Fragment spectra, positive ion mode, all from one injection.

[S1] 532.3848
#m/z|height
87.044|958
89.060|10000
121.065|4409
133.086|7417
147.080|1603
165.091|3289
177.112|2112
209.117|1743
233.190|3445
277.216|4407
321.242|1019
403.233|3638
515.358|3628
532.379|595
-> Likely CC(C)(C)CC(C)(C)c1ccc(OCCOCCOCCOCCOCCOCCOCCO)cc1 (C28H50O8, [M+NH4]+). Likely class: Benzene and substituted derivatives. (p = 0.78). It comes off at 625 s.
Peaks: 87.044 = C4H7O2+ | 121.065 = C8H9O+ | 147.080 = C10H11O+ | 165.091 = C10H13O2+ | 209.117 = C12H17O3+ | 233.190 = C16H25O+ | 277.216 = C18H29O2+ | 403.233 = C20H35O8+ | 515.358 = C28H51O8+ | 532.379 = precursor
Chance of each structure for C28H50O8 [M+NH4]+: CC(C)(C)CC(C)(C)c1ccc(OCCOCCOCCOCCOCCOCCOCCO)cc1 0.78 | other 0.22

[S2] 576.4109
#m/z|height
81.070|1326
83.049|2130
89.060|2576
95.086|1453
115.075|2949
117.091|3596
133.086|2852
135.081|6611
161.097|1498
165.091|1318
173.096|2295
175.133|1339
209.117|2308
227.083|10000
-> Composition C30H58NO9+; not identified further. (p = 1.00). It comes off at 625 s.
Peaks: 81.070 = C6H9+ | 83.049 = C5H7O+ | 89.060 = C4H9O2+ | 95.086 = C7H11+ | 115.075 = C6H11O2+ | 117.091 = C6H13O2+ | 133.086 = C6H13O3+ | 135.081 = C9H11O+ | 161.097 = C11H13O+ | 165.091 = C10H13O2+ | 173.096 = C12H13O+ | 175.133 = C9H19O3+ | 209.117 = C12H17O3+

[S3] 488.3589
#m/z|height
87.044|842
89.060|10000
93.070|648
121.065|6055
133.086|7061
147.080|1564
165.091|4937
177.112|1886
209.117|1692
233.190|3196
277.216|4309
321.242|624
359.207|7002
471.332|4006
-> Likely CC(C)(C)CC(C)(C)c1ccc(OCCOCCOCCOCCOCCOCCO)cc1 (C26H46O7, [M+NH4]+). (p = 0.78). It comes off at 625 s.
Peaks: 87.044 = C4H7O2+ | 93.070 = C7H9+ | 121.065 = C8H9O+ | 147.080 = C10H11O+ | 165.091 = C10H13O2+ | 209.117 = C12H17O3+ | 233.190 = C16H25O+ | 359.207 = C18H31O7+ | 471.332 = C26H47O7+
Chance of each structure for C26H46O7 [M+NH4]+: CC(C)(C)CC(C)(C)c1ccc(OCCOCCOCCOCCOCCOCCO)cc1 0.78 | other 0.22

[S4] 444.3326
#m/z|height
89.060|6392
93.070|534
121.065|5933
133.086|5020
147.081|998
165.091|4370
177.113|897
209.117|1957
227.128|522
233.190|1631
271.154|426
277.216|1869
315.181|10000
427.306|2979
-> Likely CC(C)(C)CC(C)(C)c1ccc(OCCOCCOCCOCCOCCO)cc1 (C24H42O6, [M+NH4]+). Likely class: Benzene and substituted derivatives. (p = 0.77). It comes off at 626 s.
Peaks: 93.070 = C7H9+ | 121.065 = C8H9O+ | 147.081 = C10H11O+ | 165.091 = C10H13O2+ | 209.117 = C12H17O3+ | 227.128 = C12H19O4+ | 233.190 = C16H25O+ | 271.154 = C14H23O5+ | 315.181 = C16H27O6+ | 427.306 = C24H43O6+
Chance of each structure for C24H42O6 [M+NH4]+: CC(C)(C)CC(C)(C)c1ccc(OCCOCCOCCOCCOCCO)cc1 0.77 | other 0.23

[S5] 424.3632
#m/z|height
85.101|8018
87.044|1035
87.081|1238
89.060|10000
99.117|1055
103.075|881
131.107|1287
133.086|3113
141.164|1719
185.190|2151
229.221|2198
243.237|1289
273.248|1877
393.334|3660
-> Tentatively Laureth-5, CCCCCCCCCCCCOCCOCCOCCOCCOCCO or a related isomer (C22H46O6, [M+NH4]+). Likely class: Organooxygen compounds. (p = 0.70). It comes off at 635 s.
Peaks: 85.101 = C6H13+ | 87.044 = C4H7O2+ | 87.081 = C5H11O+ | 99.117 = C7H15+ | 103.075 = C5H11O2+ | 131.107 = C7H15O2+ | 141.164 = C10H21+ | 185.190 = C12H25O+

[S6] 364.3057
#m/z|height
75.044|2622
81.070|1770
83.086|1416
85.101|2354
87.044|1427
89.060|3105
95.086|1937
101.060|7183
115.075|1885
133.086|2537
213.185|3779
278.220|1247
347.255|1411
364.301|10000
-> Candidate ion formulas, none certain: C19H42NO5+ (84% of fragment height). By mass alone: 133.086 C6H13O3+, 115.075 C6H11O2+, 101.060 C5H9O2+, 95.086 C7H11+, 89.060 C4H9O2+, 87.044 C4H7O2+, 85.101 C6H13+, 83.086 C6H11+, 81.070 C6H9+, 75.044 C3H7O2+. Commonly read as 133.086 (polyethylene glycol unit), 89.060 (polyethylene glycol unit), though other structures fit. It comes off at 644 s.

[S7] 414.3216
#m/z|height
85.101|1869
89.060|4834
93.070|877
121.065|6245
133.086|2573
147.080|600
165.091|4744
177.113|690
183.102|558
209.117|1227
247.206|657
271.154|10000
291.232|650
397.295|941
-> Ion C23H44NO5+, likely [M+NH4]+ of C23H40O5; structure open. (p = 1.00). It comes off at 645 s.
Peaks: 85.101 = C6H13+ | 93.070 = C7H9+ | 121.065 = C8H9O+ | 147.080 = C10H11O+ | 165.091 = C10H13O2+ | 183.102 = C10H15O3+ | 209.117 = C12H17O3+ | 271.154 = C14H23O5+ | 397.295 = C23H41O5+
Chance of each structure for C23H40O5 [M+NH4]+: CCCCCCC(C)(C)c1ccc(OCCOCCOCCOCCO)cc1 0.30 | other 0.70

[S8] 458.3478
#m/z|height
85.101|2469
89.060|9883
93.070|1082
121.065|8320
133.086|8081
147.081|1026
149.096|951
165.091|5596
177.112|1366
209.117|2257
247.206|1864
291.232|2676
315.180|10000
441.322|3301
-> Tentatively CCCCCCCCCc1ccc(OCCOCCOCCOCCOCCO)cc1 or a related isomer (C25H44O6, [M+NH4]+). Likely class: Benzene and substituted derivatives. (p = 0.51). It comes off at 645 s.
Peaks: 85.101 = C6H13+ | 93.070 = C7H9+ | 121.065 = C8H9O+ | 147.081 = C10H11O+ | 149.096 = C10H13O+ | 165.091 = C10H13O2+ | 209.117 = C12H17O3+ | 247.206 = C17H27O+ | 315.180 = C16H27O6+ | 441.322 = C25H45O6+
Chance of each structure for C25H44O6 [M+NH4]+: CCCCCCC(C)(C)c1ccc(OCCOCCOCCOCCOCCO)cc1 0.28 | CCCCCCCCCc1ccc(OCCOCCOCCOCCOCCO)cc1 0.14 | other 0.58

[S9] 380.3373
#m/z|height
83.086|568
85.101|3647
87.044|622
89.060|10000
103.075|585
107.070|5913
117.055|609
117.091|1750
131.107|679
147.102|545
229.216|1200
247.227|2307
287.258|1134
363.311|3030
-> Likely 3,6,9,12-Tetraoxatetracosan-1-ol, CCCCCCCCCCCCOCCOCCOCCOCCO or a close isomer (C20H42O5, [M+NH4]+). (p = 0.88). It comes off at 648 s.
Peaks: 83.086 = C6H11+ | 85.101 = C6H13+ | 87.044 = C4H7O2+ | 103.075 = C5H11O2+ | 107.070 = C4H11O3+ | 117.055 = C5H9O3+ | 117.091 = C6H13O2+ | 131.107 = C7H15O2+ | 147.102 = C7H15O3+ | 247.227 = C14H31O3+ | 287.258 = C17H35O3+ | 363.311 = C20H43O5+
Chance of each structure for C20H42O5 [M+NH4]+: 3,6,9,12-Tetraoxatetracosan-1-ol, CCCCCCCCCCCCOCCOCCOCCOCCO 0.31 | CCCCCCCCCCOCCOCCOCC(C)OCC(C)O (in silico) 0.07 | other 0.62

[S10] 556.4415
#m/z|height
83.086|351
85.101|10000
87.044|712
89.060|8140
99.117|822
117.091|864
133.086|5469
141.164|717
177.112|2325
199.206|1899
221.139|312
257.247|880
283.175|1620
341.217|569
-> Tentatively Octaethylene glycol monododecyl ether, CCCCCCCCCCCCOCCOCCOCCOCCOCCOCCOCCOCCO or a related isomer (C28H58O9, [M+NH4]+). Likely class: Organooxygen compounds. (p = 0.55). It comes off at 649 s.
Peaks: 85.101 = C6H13+ | 87.044 = C4H7O2+ | 89.060 = C4H9O2+ | 99.117 = C7H15+ | 117.091 = C6H13O2+ | 133.086 = C6H13O3+ | 141.164 = C10H21+ | 177.112 = C8H17O4+ | 199.206 = C13H27O+ | 257.247 = C16H33O2+ | 283.175 = C12H27O7+ | 341.217 = C15H33O8+
Chance of each structure for C28H58O9 [M+NH4]+: Octaethylene glycol monododecyl ether, CCCCCCCCCCCCOCCOCCOCCOCCOCCOCCOCCOCCO 0.55 | other 0.45

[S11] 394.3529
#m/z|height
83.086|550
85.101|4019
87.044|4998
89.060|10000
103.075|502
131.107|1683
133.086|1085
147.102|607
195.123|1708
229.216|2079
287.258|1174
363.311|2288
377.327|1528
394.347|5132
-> Mass differences fit NH3 to 377.327, CH5N to 363.311. By mass alone: 147.102 C7H15O3+, 133.086 C6H13O3+, 131.107 C7H15O2+, 103.075 C5H11O2+, 89.060 C4H9O2+, 87.044 C4H7O2+, 85.101 C6H13+, 83.086 C6H11+. Commonly read as 89.060 (polyethylene glycol unit), though other structures fit. It comes off at 650 s.

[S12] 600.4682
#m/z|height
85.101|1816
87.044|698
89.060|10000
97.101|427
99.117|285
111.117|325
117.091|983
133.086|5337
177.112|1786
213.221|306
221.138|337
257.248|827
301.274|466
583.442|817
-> Tentatively CCCCCCCCCCOCC(C)OCC(C)OCCOCCOCCOCCOCCOCCOCCO or a related isomer (C30H62O10, [M+NH4]+). (p = 0.50). It comes off at 652 s.
Peaks: 85.101 = C6H13+ | 87.044 = C4H7O2+ | 89.060 = C4H9O2+ | 97.101 = C7H13+ | 117.091 = C6H13O2+ | 133.086 = C6H13O3+ | 177.112 = C8H17O4+ | 257.248 = C16H33O2+ | 301.274 = C18H37O3+ | 583.442 = C30H63O10+
Chance of each structure for C30H62O10 [M+NH4]+: CCCCCCCCCCOCC(C)OCC(C)OCCOCCOCCOCCOCCOCCOCCO 0.50 | Polidocanol, CCCCCCCCCCCCOCCOCCOCCOCCOCCOCCOCCOCCOCCO 0.03 | other 0.47

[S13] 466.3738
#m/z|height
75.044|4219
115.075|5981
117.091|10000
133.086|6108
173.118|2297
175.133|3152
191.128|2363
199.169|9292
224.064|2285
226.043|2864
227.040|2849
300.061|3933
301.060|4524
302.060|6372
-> Ion C24H52NO7+, likely [M+NH4]+ of C24H48O7; structure open. This scan alone may not settle the call. (p = 0.89). It comes off at 654 s.
Peaks: 75.044 = C3H7O2+ | 115.075 = C6H11O2+ | 117.091 = C6H13O2+ | 173.118 = C9H17O3+ | 175.133 = C9H19O3+ | 191.128 = C9H19O4+ | 199.169 = C12H23O2+

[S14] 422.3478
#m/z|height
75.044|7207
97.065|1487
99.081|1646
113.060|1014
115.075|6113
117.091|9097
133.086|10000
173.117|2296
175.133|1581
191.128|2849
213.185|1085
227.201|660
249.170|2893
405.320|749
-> Ion C22H48NO6+, likely [M+NH4]+ of C22H44O6; structure open. (p = 0.87). It comes off at 656 s.
Peaks: 75.044 = C3H7O2+ | 97.065 = C6H9O+ | 99.081 = C6H11O+ | 113.060 = C6H9O2+ | 115.075 = C6H11O2+ | 117.091 = C6H13O2+ | 173.117 = C9H17O3+ | 175.133 = C9H19O3+ | 191.128 = C9H19O4+ | 213.185 = C13H25O2+ | 227.201 = C14H27O2+ | 249.170 = C12H25O5+ | 405.320 = C22H45O6+

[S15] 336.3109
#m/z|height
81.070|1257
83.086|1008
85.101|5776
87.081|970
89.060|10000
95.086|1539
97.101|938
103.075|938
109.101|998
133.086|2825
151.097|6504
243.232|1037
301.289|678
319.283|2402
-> Tentatively Triethylene Glycol Monododecyl Ether, CCCCCCCCCCCCOCCOCCOCCO or a related isomer (C18H38O4, [M+NH4]+). Likely class: Organooxygen compounds. (p = 0.69). It comes off at 658 s.
Peaks: 81.070 = C6H9+ | 83.086 = C6H11+ | 85.101 = C6H13+ | 87.081 = C5H11O+ | 95.086 = C7H11+ | 97.101 = C7H13+ | 103.075 = C5H11O2+ | 109.101 = C8H13+ | 151.097 = C6H15O4+ | 243.232 = C15H31O2+
Chance of each structure for C18H38O4 [M+NH4]+: Triethylene Glycol Monododecyl Ether, CCCCCCCCCCCCOCCOCCOCCO 0.69 | other 0.31

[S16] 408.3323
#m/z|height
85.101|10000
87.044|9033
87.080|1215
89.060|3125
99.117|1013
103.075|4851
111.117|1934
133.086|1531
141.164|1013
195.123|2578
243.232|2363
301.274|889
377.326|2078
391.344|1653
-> Ion C21H46NO6+, likely [M+NH4]+ of C21H42O6; structure open. (p = 0.84). It comes off at 663 s.
Peaks: 85.101 = C6H13+ | 87.044 = C4H7O2+ | 87.080 = C5H11O+ | 99.117 = C7H15+ | 103.075 = C5H11O2+ | 111.117 = C8H15+ | 141.164 = C10H21+ | 195.123 = C8H19O5+ | 243.232 = C15H31O2+ | 301.274 = C18H37O3+

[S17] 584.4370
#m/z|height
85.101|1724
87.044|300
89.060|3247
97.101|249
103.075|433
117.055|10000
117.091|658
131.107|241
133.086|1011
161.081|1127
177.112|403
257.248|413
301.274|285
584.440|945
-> Tentatively CCCCCCCCCCCCOCCOCCOCCOCCOCCOCCOCCOCC(=O)OC or a related isomer (C29H58O10, [M+NH4]+). Likely class: Carboxylic acids and derivatives. (p = 0.60). It comes off at 667 s.
Peaks: 85.101 = C6H13+ | 89.060 = C4H9O2+ | 103.075 = C5H11O2+ | 117.055 = C5H9O3+ | 117.091 = C6H13O2+ | 133.086 = C6H13O3+ | 161.081 = C7H13O4+ | 177.112 = C8H17O4+ | 257.248 = C16H33O2+ | 584.440 = precursor
Chance of each structure for C29H58O10 [M+NH4]+: CCCCCCCCCCCCOCCOCCOCCOCCOCCOCCOCCOCC(=O)OC 0.60 | other 0.40

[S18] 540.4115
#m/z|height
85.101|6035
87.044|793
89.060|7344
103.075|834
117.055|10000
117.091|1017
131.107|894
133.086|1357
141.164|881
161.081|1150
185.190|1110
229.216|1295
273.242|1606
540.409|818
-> Tentatively CCCCCCCCCCCCOCCOCCOCCOCCOCCOCCOCC(=O)OC or a related isomer (C27H54O9, [M+NH4]+). (p = 0.51). It comes off at 668 s.
Peaks: 85.101 = C6H13+ | 87.044 = C4H7O2+ | 89.060 = C4H9O2+ | 103.075 = C5H11O2+ | 117.055 = C5H9O3+ | 117.091 = C6H13O2+ | 131.107 = C7H15O2+ | 133.086 = C6H13O3+ | 141.164 = C10H21+ | 161.081 = C7H13O4+ | 185.190 = C12H25O+ | 229.216 = C14H29O2+ | 273.242 = C16H33O3+ | 540.409 = precursor
Chance of each structure for C27H54O9 [M+NH4]+: CCCCCCCCCCCCOCCOCCOCCOCCOCCOCCOCC(=O)OC 0.41 | CCCCCCCCCCOCCOCCOCCOCCOCCOCCOCCC(=O)OCC 0.04 | other 0.55

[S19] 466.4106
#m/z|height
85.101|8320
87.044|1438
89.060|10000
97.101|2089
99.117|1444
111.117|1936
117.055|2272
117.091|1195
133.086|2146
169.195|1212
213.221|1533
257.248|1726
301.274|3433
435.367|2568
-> Ion C25H56NO6+, likely [M+NH4]+ of C25H52O6; structure open. Likely class: Organooxygen compounds. This scan alone may not settle the call. (p = 0.90). It comes off at 675 s.
Peaks: 85.101 = C6H13+ | 87.044 = C4H7O2+ | 97.101 = C7H13+ | 99.117 = C7H15+ | 111.117 = C8H15+ | 117.055 = C5H9O3+ | 117.091 = C6H13O2+ | 169.195 = C12H25+ | 213.221 = C14H29O+ | 435.367 = C24H51O6+
Chance of each structure for C25H52O6 [M+NH4]+: CCCCCCCCCCCCOCCOCCOCC(C)OCC(C)OCC(C)O (in silico) 0.09 | CCCCCCCCCCCCOCC(C)OCC(C)OCC(C)OCCOCCO 0.05 | other 0.86

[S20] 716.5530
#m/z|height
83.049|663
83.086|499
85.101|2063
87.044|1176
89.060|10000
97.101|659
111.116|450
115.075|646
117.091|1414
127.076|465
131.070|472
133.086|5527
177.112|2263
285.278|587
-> Tentatively CCCCCCCCCCCCCCOCCOCCOCCOCCOCCOCCOCCOCCOCCOCCOCCO or a related isomer (C36H74O12, [M+NH4]+). Likely class: Organooxygen compounds. (p = 0.67). It comes off at 678 s.
Peaks: 83.049 = C5H7O+ | 83.086 = C6H11+ | 85.101 = C6H13+ | 87.044 = C4H7O2+ | 89.060 = C4H9O2+ | 97.101 = C7H13+ | 111.116 = C8H15+ | 115.075 = C6H11O2+ | 117.091 = C6H13O2+ | 127.076 = C7H11O2+ | 131.070 = C6H11O3+ | 133.086 = C6H13O3+ | 177.112 = C8H17O4+ | 285.278 = C18H37O2+
Chance of each structure for C36H74O12 [M+NH4]+: CCCCCCCCCCCCCCOCCOCCOCCOCCOCCOCCOCCOCCOCCOCCOCCO 0.67 | other 0.33

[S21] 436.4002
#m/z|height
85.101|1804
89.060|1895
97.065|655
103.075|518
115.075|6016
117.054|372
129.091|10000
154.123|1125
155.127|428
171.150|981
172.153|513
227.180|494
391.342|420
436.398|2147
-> Ion C24H54NO5+, likely [M+NH4]+ of C24H50O5; structure open. This scan alone may not settle the call. (p = 0.89). It comes off at 679 s.
Peaks: 85.101 = C6H13+ | 97.065 = C6H9O+ | 103.075 = C5H11O2+ | 115.075 = C6H11O2+ | 129.091 = C7H13O2+ | 154.123 = C9H16NO+ | 391.342 = C22H47O5+ | 436.398 = precursor
Chance of each structure for C24H50O5 [M+NH4]+: 2-[2-[2-(2-hexadecoxyethoxy)ethoxy]ethoxy]ethanol, CCCCCCCCCCCCCCCCOCCOCCOCCOCCO 0.28 | other 0.72

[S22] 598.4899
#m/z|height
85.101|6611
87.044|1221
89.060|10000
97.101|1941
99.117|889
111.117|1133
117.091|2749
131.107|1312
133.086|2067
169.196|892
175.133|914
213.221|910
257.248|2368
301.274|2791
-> Ion C31H68NO9+, likely [M+NH4]+ of C31H64O9; structure open. Likely class: Organooxygen compounds. (p = 0.98). It comes off at 680 s.
Peaks: 85.101 = C6H13+ | 87.044 = C4H7O2+ | 97.101 = C7H13+ | 99.117 = C7H15+ | 111.117 = C8H15+ | 117.091 = C6H13O2+ | 131.107 = C7H15O2+ | 169.196 = C12H25+ | 175.133 = C9H19O3+ | 213.221 = C14H29O+ | 257.248 = C16H33O2+ | 301.274 = C18H37O3+
Chance of each structure for C31H64O9 [M+NH4]+: CCCCCCCCCCCCOCCOCCOCCOCCOCCOCCOCCOCCOC(C)C 0.09 | CCCCCCCCCCCCOCC(C)OCC(C)OCC(C)OCCOCCOCCOCCOCCO 0.04 | other 0.87

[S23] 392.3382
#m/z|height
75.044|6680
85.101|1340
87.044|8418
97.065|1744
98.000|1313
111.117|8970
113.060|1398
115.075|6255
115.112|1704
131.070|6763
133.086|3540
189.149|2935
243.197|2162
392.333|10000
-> Candidate ion formulas, none certain: C21H46NO5+ (89% of fragment height). If C21H46NO5+: main product ions: 189.149 C10H21O3+, 131.070 C6H11O3+, 115.112 C7H15O+, 115.075 C6H11O2+, 113.060 C6H9O2+, 111.117 C8H15+, 97.065 C6H9O+, 87.044 C4H7O2+, 85.101 C6H13+, 75.044 C3H7O2+. It comes off at 687 s.

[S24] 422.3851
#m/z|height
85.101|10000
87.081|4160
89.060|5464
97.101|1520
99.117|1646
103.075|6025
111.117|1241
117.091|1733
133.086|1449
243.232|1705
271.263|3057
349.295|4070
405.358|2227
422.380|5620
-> Mass differences fit NH3 to 405.358. By mass alone: 133.086 C6H13O3+, 117.091 C6H13O2+, 111.117 C8H15+, 103.075 C5H11O2+, 99.117 C7H15+, 97.101 C7H13+, 89.060 C4H9O2+, 87.081 C5H11O+, 85.101 C6H13+. Commonly read as 89.060 (polyethylene glycol unit), though other structures fit. It comes off at 691 s.

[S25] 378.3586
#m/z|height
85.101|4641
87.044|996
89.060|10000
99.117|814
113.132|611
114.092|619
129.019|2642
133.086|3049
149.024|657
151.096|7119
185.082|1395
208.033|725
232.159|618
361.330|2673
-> Tentatively 2-[2-(2-pentadecoxyethoxy)ethoxy]ethanol, CCCCCCCCCCCCCCCOCCOCCOCCO or a related isomer (C21H44O4, [M+NH4]+). Likely class: Organooxygen compounds. (p = 0.63). It comes off at 700 s.
Peaks: 85.101 = C6H13+ | 87.044 = C4H7O2+ | 99.117 = C7H15+ | 113.132 = C8H17+ | 151.096 = C6H15O4+
Chance of each structure for C21H44O4 [M+NH4]+: 2-[2-(2-pentadecoxyethoxy)ethoxy]ethanol, CCCCCCCCCCCCCCCOCCOCCOCCO 0.63 | other 0.37

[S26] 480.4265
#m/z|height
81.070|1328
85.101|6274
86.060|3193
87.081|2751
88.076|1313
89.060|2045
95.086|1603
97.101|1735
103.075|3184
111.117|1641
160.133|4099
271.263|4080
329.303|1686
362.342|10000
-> Tentative composition C26H58NO6+. This scan alone may not settle the call. (p = 0.74). It comes off at 706 s.
Peaks: 81.070 = C6H9+ | 85.101 = C6H13+ | 87.081 = C5H11O+ | 95.086 = C7H11+ | 97.101 = C7H13+ | 103.075 = C5H11O2+ | 111.117 = C8H15+ | 160.133 = C8H18NO2+ | 362.342 = C24H44NO+

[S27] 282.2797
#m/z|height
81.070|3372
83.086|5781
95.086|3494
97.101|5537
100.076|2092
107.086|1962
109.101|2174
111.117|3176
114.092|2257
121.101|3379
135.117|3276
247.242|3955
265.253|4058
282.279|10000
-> A weak lead: FA 18:1 amide, C18H35NO, [M+H]+. (p = 0.52). It comes off at 707 s.
Peaks: 81.070 = C6H9+ | 83.086 = C6H11+ | 95.086 = C7H11+ | 97.101 = C7H13+ | 100.076 = C5H10NO+ | 107.086 = C8H11+ | 109.101 = C8H13+ | 111.117 = C8H15+ | 114.092 = C6H12NO+ | 121.101 = C9H13+ | 135.117 = C10H15+ | 247.242 = C18H31+ | 265.253 = C18H33O+ | 282.279 = precursor

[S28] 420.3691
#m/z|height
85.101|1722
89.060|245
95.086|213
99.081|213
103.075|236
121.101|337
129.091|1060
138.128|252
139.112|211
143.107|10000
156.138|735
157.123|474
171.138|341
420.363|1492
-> Tentative composition C23H50NO5+. This scan alone may not settle the call. (p = 0.71). It comes off at 707 s.
Peaks: 85.101 = C6H13+ | 129.091 = C7H13O2+ | 143.107 = C8H15O2+ | 156.138 = C9H18NO+ | 157.123 = C9H17O2+

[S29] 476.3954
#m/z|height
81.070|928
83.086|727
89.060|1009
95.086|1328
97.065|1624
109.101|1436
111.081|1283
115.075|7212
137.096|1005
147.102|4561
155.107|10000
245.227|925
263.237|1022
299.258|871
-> Tentative composition C26H54NO6+. (p = 0.56). It comes off at 708 s.
Peaks: 81.070 = C6H9+ | 83.086 = C6H11+ | 95.086 = C7H11+ | 97.065 = C6H9O+ | 109.101 = C8H13+ | 111.081 = C7H11O+ | 115.075 = C6H11O2+ | 137.096 = C9H13O+ | 147.102 = C7H15O3+ | 155.107 = C9H15O2+ | 245.227 = C18H29+ | 299.258 = C18H35O3+

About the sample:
Source given for the study: environmental samples
Acquired on: Q Exactive
Preparation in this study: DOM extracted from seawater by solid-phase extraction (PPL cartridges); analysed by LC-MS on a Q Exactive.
Sample: material: coral reef seawater dissolved organic matter; extract: solid-phase extraction (PPL); method: Q Exactive LC-MS; setting: coral reef
Dataset: DOM - Curacao Coral Reef
Keywords: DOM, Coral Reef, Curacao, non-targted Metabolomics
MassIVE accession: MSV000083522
